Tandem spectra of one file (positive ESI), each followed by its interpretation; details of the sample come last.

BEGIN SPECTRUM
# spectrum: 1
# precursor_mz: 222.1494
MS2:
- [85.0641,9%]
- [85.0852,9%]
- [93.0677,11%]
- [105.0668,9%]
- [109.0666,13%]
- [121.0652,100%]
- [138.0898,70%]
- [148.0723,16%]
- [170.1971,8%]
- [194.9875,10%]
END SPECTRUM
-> The ion is C13H20NO2+. RT = 151 s

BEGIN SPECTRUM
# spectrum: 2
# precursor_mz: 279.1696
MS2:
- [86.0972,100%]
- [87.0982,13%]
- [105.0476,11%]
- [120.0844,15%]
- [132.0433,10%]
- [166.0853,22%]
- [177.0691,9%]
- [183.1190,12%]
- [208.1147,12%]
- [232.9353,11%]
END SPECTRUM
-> C15H23N2O3+; most likely C15H22N2O3 as [M+H]+. No structure assigned. RT = 151 s.
Possible structures for C15H22N2O3 [M+H]+ (probability): H-Leu-Phe-OH, CC(C)CC(N)C(=O)NC(Cc1ccccc1)C(=O)O: 0.07 | H-Ile-Phe, CCC(C)C(N)C(=O)NC(Cc1ccccc1)C(=O)O: 0.03 | none of these: 0.90
Peak assignments: 86.0972 = C5H12N+ loss of C10H11NO3 | 166.0853 = C9H12NO2+ loss of C6H11NO

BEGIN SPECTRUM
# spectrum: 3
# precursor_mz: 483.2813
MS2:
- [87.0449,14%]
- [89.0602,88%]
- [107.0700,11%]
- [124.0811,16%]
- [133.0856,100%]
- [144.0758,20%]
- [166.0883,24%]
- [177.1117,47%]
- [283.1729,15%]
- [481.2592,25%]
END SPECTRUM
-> Small ions: 107.0700 C4H11O3+, 89.0602 C4H9O2+. Often a marker: 89.0602 (polyethylene glycol unit); isomers are possible. No formula scored well. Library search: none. RT = 152 s

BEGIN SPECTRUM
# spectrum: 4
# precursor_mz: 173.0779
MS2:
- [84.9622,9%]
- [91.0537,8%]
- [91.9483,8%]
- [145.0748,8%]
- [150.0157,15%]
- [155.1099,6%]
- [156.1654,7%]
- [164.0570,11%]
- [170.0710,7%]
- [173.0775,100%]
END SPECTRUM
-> No formula scored well. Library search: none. RT = 153 s

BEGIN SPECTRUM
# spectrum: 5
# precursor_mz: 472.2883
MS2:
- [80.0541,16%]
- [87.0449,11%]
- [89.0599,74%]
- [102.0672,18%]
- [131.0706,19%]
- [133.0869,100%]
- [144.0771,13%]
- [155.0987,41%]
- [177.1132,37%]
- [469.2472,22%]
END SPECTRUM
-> Small ions: 131.0706 C6H11O3+, 89.0599 C4H9O2+. Often a marker: 89.0599 (polyethylene glycol unit); isomers are possible. No formula scored well. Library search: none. RT = 153 s

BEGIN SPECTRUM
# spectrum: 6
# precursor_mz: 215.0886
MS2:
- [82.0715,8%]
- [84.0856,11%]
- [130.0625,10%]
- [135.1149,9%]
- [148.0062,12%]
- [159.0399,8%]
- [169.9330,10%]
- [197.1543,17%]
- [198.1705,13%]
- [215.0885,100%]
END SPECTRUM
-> Tentative composition C8H16NaO5+. Another ion of the same compound would help confirm this. RT = 154 s

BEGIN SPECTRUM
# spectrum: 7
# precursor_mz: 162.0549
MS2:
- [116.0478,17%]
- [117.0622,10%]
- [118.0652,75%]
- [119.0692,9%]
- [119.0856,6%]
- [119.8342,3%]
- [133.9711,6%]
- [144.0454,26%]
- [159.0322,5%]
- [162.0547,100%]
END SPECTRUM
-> Tentative composition C9H8NO2+. Possibly formed in the source. RT = 155 s.
Peak assignments: 118.0652 = C8H8N+ loss of CO2 | 144.0454 = C9H6NO+ loss of H2O | 162.0547 = C9H8NO2+ (precursor)

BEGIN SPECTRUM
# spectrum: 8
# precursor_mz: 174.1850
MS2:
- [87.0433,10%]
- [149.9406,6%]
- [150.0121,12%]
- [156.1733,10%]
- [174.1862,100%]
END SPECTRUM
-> Tentative composition C10H24NO+. RT = 155 s

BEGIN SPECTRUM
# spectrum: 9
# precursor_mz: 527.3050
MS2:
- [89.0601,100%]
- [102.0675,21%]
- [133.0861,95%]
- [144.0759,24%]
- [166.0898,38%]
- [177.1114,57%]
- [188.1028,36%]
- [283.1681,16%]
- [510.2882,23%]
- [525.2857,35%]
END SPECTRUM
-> Tentative composition C24H47O12+. A better scan would help confirm this. RT = 156 s.
Possible structures for C24H46O12 [M+H]+ (probability): C#COCCOCCOCCOCCOCCOCCOCCOCCOCCOCCOCCO: 0.07 | C=C(C)C(=O)OCCOCCOCCOCCOCCOCCOCCOCCOCCOCCO: 0.03 | none of these: 0.90
Peak assignments: 89.0601 = C4H9O2+ | 133.0861 = C6H13O3+ | 177.1114 = C8H17O4+ | 283.1681 = C19H23O2+

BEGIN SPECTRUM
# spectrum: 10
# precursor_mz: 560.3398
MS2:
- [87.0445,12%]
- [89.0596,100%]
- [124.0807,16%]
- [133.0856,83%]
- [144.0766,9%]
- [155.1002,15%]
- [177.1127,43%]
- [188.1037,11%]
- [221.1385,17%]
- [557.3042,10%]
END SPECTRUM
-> Small ions: 144.0766 C5H10N3O2+, 89.0596 C4H9O2+, 87.0445 C4H7O2+. Often a marker: 89.0596 (polyethylene glycol unit); isomers are possible. No formula scored well. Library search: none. RT = 157 s

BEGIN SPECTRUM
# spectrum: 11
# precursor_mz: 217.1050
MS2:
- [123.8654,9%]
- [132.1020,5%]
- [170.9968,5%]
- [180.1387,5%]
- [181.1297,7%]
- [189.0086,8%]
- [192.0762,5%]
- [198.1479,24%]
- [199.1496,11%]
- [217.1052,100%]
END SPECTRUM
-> No formula scored well. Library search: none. RT = 159 s

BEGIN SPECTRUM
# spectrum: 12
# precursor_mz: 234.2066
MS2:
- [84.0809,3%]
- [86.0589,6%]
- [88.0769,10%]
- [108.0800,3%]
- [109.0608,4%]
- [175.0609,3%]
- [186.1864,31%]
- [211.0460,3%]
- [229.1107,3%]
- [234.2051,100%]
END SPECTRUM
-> The ion is C12H28NO3+. A better scan would help confirm this. RT = 164 s

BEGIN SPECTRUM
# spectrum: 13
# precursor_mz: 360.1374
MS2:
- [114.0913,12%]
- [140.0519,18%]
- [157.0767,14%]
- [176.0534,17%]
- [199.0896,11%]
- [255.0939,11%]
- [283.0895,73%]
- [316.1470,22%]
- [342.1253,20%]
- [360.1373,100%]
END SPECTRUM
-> C18H22N3O3S+; most likely C18H21N3O3S as [M+H]+. No structure assigned. RT = 169 s.
Peak assignments: 114.0913 = C6H12NO+ | 140.0519 = C7H10NS+ | 157.0767 = C10H9N2+ | 176.0534 = C10H10NS+ loss of C8H12N2O3 | 199.0896 = C9H15N2OS+ loss of C9H7NO2 | 255.0939 = C15H15N2S+ loss of C3H7NO3 | 283.0895 = C16H15N2OS+ loss of C2H7NO2 | 316.1470 = C17H22N3OS+ loss of CO2 | 360.1373 = C18H22N3O3S+ (precursor)

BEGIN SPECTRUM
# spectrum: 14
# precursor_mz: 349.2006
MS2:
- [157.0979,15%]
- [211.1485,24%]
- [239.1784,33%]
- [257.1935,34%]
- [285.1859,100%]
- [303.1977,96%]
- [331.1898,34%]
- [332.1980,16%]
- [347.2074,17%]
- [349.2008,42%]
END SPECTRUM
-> C20H29O5+; most likely C20H28O5 as [M+H]+. No structure assigned. RT = 171 s

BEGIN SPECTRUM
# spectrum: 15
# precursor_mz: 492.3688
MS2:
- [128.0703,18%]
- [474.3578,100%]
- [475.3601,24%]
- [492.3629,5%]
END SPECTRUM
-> C29H50NO5+; most likely C29H49NO5 as [M+H]+. No structure assigned. RT = 174 s.
Peak assignments: 128.0703 = C6H10NO2+ | 474.3578 = C29H48NO4+ loss of H2O | 492.3629 = C29H50NO5+ (precursor)

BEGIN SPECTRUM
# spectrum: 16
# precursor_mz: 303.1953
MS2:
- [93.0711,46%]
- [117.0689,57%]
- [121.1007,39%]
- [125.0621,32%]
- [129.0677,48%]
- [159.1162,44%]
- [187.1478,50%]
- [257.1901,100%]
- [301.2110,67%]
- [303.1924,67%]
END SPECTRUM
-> Neutral losses: CH2O2 to 257.1901. Small ions: 159.1162 C12H15+, 121.1007 C9H13+. No formula scored well. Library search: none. RT = 174 s

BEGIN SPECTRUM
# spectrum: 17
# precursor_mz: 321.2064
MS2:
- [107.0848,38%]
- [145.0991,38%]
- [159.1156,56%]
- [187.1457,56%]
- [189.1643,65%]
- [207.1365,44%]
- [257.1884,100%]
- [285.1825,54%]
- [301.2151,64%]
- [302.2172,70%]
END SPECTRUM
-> Tentative composition C19H29O4+. Some main peaks are unassigned, so the spectrum may be mixed. RT = 174 s

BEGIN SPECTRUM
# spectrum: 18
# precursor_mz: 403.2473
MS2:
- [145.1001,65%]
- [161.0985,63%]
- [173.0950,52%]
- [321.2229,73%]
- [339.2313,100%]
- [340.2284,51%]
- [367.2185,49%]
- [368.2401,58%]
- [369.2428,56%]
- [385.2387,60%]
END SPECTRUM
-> Neutral losses: CH2O2 + H2O to 339.2313. No formula scored well. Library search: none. RT = 175 s

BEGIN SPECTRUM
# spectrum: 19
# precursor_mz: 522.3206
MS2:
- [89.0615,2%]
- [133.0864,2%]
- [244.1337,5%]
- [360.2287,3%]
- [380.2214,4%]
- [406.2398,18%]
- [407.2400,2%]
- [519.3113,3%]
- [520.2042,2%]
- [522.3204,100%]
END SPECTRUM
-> Small ions: 133.0864 C6H13O3+. No formula scored well. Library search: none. RT = 175 s

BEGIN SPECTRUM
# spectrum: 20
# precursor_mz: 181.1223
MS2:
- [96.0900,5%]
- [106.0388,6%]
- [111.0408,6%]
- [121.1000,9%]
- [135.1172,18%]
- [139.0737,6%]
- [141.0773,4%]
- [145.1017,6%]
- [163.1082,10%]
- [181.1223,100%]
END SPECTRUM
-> C11H17O2+; most likely C11H16O2 as [M+H]+. No structure assigned. RT = 177 s

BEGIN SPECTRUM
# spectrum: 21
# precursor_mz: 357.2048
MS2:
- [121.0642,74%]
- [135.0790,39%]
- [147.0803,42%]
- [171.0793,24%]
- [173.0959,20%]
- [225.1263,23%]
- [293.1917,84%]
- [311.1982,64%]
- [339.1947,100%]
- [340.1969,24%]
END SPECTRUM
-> The ion is C22H29O4+. A better scan would help confirm this. RT = 178 s

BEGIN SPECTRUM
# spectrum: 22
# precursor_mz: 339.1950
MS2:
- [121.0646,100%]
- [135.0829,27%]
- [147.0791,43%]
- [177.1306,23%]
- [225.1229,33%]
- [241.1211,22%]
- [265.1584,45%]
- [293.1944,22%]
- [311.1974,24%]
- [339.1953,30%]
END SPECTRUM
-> The ion is C22H27O3+. RT = 182 s

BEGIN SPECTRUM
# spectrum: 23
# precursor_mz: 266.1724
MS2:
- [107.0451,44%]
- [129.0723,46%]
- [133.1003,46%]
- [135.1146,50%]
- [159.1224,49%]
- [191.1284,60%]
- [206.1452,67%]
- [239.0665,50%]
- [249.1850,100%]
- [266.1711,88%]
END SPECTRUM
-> The ion is C13H25NNaO3+. Another ion of the same compound would help confirm this. RT = 183 s

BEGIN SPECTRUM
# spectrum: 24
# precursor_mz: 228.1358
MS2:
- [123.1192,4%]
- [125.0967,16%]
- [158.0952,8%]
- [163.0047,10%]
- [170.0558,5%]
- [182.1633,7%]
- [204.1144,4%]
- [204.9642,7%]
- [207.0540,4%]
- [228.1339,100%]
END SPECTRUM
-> Small ions: 170.0558 C6H8N3O3+, 125.0967 C8H13O+. No formula scored well. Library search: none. RT = 184 s

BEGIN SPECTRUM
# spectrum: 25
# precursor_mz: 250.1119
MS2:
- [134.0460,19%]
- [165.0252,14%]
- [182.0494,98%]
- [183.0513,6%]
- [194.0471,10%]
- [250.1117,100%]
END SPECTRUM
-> Tentative composition C11H16N5S+. A better scan would help confirm this. RT = 185 s.
Possible structures for C11H15N5S [M+H]+ (probability): N-(3-methylbut-2-enyl)-2-methylsulfanyl-7H-purin-6-amine, CSc1nc(NCC=C(C)C)c2[nH]cnc2n1: 0.26 | none of these: 0.74
Peak assignments: 134.0460 = C5H4N5+ loss of C6H12S | 182.0494 = C6H8N5S+ loss of C5H8 | 250.1117 = C11H16N5S+ (precursor)

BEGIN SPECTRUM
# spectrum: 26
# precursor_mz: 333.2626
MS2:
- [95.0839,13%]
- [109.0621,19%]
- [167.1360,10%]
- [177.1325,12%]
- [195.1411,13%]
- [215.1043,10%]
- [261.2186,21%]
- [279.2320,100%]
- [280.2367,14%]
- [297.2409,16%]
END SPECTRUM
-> Tentative composition C18H37O5+. RT = 186 s

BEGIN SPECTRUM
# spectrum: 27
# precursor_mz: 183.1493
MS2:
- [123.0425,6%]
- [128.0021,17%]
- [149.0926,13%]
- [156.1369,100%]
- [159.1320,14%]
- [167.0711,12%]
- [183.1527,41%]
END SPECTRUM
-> The ion is C10H19N2O+. A better scan would help confirm this. RT = 187 s

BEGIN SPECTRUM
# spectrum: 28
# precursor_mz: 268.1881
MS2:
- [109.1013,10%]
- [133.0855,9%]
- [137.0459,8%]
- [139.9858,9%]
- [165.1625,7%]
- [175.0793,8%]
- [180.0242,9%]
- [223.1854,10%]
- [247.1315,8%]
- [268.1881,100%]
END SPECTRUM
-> The ion is C13H27NNaO3+. Another ion of the same compound would help confirm this. RT = 189 s

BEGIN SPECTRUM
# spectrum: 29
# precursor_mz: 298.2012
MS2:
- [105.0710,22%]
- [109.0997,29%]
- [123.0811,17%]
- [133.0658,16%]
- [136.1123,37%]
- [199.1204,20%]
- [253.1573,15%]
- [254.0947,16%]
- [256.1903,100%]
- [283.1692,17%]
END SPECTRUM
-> The ion is C16H28NO4+. RT = 190 s

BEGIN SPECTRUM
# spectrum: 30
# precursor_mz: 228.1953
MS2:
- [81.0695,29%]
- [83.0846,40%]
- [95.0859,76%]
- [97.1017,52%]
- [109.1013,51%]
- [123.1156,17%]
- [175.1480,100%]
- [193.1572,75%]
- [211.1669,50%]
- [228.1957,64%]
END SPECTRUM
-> The ion is C13H26NO2+. A better scan would help confirm this. RT = 191 s.
Peak assignments: 81.0695 = C6H9+ loss of C7H17NO2 | 83.0846 = C6H11+ loss of C7H15NO2 | 95.0859 = C7H11+ loss of C6H15NO2 | 97.1017 = C7H13+ loss of C6H13NO2 | 109.1013 = C8H13+ loss of C5H13NO2 | 175.1480 = C13H19+ loss of 2 H2O + NH3 | 228.1957 = C13H26NO2+ (precursor)

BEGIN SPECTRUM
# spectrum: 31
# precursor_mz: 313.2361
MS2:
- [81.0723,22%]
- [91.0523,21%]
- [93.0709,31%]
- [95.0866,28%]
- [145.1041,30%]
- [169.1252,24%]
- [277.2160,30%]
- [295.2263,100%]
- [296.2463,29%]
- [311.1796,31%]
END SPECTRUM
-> The ion is C18H33O4+. A better scan would help confirm this. Some main peaks are unassigned, so the spectrum may be mixed. RT = 192 s

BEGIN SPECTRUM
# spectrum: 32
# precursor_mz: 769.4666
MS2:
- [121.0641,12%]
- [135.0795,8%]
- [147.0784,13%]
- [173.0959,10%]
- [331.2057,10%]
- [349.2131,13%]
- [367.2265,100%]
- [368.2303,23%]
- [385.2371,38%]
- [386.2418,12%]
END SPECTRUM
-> Tentative composition C48H65O8+. RT = 198 s.
Peak assignments: 121.0641 = C8H9O+ | 135.0795 = C9H11O+ | 173.0959 = C12H13O+ | 331.2057 = C24H27O+ | 367.2265 = C24H31O3+ | 385.2371 = C24H33O4+

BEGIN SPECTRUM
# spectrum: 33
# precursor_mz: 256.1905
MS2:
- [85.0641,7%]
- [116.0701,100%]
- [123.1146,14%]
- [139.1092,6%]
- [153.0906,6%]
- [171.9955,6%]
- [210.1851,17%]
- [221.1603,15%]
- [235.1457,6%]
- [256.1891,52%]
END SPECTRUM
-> Neutral losses: CH2O2 to 210.1851. Ranked ion formulas (unconfirmed): C14H26NO3+ 0.74. Top candidate: [M+H]+ of C14H25NO3. Assuming C14H26NO3+: main product ions: 210.1851 C13H24NO+, 153.0906 C9H13O2+, 116.0701 C5H10NO2+, 85.0641 C5H9O+. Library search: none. RT = 198 s

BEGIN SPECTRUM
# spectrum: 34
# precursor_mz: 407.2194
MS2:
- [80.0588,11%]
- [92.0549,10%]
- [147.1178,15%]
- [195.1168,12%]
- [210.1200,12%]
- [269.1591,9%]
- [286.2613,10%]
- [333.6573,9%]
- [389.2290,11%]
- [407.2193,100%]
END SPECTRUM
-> The ion is C24H32NaO4+. Another ion of the same compound would help confirm this. RT = 198 s

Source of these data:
Organism or sample type: Homo sapiens
MS platform: maXis
Run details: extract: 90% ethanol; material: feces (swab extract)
Project: AMG 500 09202016
MassIVE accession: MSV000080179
